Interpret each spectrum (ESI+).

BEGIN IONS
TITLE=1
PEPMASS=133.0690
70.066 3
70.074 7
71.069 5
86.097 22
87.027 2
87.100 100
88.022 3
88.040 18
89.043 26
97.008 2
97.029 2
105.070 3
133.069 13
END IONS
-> Best ion formula, uncertain: C5H10NO3+. The selected precursor is its M+1 isotope peak. Retention 1.8 min.

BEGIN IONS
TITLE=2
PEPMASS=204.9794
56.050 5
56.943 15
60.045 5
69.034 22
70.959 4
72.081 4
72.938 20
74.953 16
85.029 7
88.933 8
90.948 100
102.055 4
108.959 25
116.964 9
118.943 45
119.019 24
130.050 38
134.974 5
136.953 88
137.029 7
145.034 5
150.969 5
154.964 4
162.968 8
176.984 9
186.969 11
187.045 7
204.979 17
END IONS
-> Reads as inorganic or metal-containing ion. Retention 2.0 min.

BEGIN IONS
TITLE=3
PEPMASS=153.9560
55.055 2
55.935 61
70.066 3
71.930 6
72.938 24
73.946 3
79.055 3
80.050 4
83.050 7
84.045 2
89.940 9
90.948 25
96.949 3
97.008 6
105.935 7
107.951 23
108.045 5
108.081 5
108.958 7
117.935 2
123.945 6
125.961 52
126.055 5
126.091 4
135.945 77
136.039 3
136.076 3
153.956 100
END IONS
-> Likely iron adduct ion: FeC2H5NO2Na+. Retention 2.2 min.

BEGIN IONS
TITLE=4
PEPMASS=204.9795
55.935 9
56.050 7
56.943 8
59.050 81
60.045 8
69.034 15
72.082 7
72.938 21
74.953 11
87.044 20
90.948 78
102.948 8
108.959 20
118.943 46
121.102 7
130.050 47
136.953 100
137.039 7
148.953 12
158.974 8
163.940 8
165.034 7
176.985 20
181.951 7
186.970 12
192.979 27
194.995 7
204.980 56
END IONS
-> Reads as inorganic or metal-containing ion. Retention 2.4 min.

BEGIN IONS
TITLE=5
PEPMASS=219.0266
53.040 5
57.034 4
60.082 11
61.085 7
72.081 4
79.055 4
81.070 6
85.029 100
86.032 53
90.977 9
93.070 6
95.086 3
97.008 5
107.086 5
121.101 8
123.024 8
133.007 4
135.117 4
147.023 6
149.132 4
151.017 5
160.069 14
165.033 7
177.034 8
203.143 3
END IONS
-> Low-mass fragments fit 85.029 C4H5O2+. No confident formula. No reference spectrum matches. Retention 2.5 min.

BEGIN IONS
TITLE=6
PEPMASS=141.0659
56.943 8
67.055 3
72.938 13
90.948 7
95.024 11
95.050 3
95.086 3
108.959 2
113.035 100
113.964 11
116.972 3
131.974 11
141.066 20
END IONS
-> Tentatively ethyl 1H-imidazole-5-carboxylate, CCOC(=O)c1cnc[nH]1 or a related isomer (C6H8N2O2, [M+H]+). Retention 3.6 min.
Structure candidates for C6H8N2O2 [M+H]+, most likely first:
  ethyl 1H-imidazole-5-carboxylate, CCOC(=O)c1cnc[nH]1, p=0.42
  something else, p=0.58
Peak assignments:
  95.024 = C4H3N2O+ loss of C2H6O
  113.035 = C4H5N2O2+ loss of C2H4
  141.066 = C6H9N2O2+ (precursor)

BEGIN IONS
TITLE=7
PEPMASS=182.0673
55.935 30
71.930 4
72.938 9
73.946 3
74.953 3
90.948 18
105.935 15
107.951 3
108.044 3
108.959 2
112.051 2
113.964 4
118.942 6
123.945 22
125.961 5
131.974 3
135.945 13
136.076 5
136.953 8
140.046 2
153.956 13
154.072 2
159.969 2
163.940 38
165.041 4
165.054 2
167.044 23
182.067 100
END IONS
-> Best ion formula, uncertain: C6H8N5O2+. Retention 3.8 min.

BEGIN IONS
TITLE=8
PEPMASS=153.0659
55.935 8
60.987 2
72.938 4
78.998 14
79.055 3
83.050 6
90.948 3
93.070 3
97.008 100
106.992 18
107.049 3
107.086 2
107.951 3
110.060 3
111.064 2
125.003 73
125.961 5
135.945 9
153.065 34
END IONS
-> Composition C7H9N2O2+; not identified further. Some main peaks are unassigned, so the spectrum may be mixed. Retention 3.8 min.

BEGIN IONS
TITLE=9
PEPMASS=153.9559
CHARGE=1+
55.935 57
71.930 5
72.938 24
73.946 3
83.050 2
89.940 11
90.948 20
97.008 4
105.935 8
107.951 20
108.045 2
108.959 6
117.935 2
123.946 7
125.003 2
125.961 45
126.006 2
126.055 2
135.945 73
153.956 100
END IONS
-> Likely iron adduct ion: FeC2H5NO2Na+. Retention 4.5 min.

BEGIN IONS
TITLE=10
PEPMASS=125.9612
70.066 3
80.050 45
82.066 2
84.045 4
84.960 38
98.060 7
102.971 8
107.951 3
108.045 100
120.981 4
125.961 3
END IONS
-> No confident formula. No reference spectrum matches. Retention 4.5 min.

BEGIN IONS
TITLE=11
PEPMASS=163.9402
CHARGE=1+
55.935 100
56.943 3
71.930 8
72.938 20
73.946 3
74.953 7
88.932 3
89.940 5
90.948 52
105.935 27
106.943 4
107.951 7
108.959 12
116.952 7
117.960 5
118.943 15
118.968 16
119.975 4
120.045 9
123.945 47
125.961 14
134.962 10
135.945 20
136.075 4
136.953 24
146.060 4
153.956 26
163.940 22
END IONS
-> Reads as inorganic or metal-containing ion. Retention 4.6 min.

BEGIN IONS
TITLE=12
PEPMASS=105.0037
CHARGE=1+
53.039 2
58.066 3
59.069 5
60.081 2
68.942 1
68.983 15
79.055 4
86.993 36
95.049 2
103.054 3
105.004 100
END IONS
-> Mass differences fit H2O to 86.993, 2 H2O to 68.983. No confident formula. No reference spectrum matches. Retention 4.6 min.

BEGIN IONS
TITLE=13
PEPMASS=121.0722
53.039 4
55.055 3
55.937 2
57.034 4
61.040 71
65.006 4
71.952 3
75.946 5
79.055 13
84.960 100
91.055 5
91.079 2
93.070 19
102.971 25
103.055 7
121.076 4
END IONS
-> The ion at 61.040 would be the monomer if this is a proton-bound dimer. No confident formula. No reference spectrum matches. Retention 4.6 min.

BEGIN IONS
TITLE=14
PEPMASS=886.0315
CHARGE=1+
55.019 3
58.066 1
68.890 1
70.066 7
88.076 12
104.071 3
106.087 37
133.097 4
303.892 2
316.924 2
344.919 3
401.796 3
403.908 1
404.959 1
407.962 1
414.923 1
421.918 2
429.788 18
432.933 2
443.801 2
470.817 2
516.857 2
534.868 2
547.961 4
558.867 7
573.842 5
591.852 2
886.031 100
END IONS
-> Low-mass fragments fit 133.097 C5H13N2O2+, 106.087 C4H12NO2+, 104.071 C4H10NO2+, 88.076 C4H10NO+, 70.066 C4H8N+, 55.019 C3H3O+. No confident formula. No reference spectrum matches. Retention 4.7 min.

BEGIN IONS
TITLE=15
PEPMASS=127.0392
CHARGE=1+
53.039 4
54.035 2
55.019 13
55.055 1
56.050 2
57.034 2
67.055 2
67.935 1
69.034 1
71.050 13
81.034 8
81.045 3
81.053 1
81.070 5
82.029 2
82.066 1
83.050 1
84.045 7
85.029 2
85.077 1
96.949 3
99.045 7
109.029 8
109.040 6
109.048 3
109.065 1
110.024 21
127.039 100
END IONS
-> Composition C6H7O3+; not identified further. Class: Pyrans. Retention 4.7 min.
Peak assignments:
  53.039 = C4H5+ loss of C2H2O3
  55.019 = C3H3O+ loss of C3H4O2
  55.055 = C4H7+ loss of C2O3
  57.034 = C3H5O+ loss of C3H2O2
  69.034 = C4H5O+ loss of C2H2O2
  71.050 = C4H7O+ loss of C2O2
  81.034 = C5H5O+ loss of CH2O2
  83.050 = C5H7O+ loss of CO2
  85.029 = C4H5O2+ loss of C2H2O
  99.045 = C5H7O2+ loss of CO
  109.029 = C6H5O2+ loss of H2O
  127.039 = C6H7O3+ (precursor)

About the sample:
Organism or sample type: Homo sapiens
Study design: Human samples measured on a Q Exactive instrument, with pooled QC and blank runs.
This injection: method: Q Exactive
Data set: data grenoble-08-06-2020-blabla
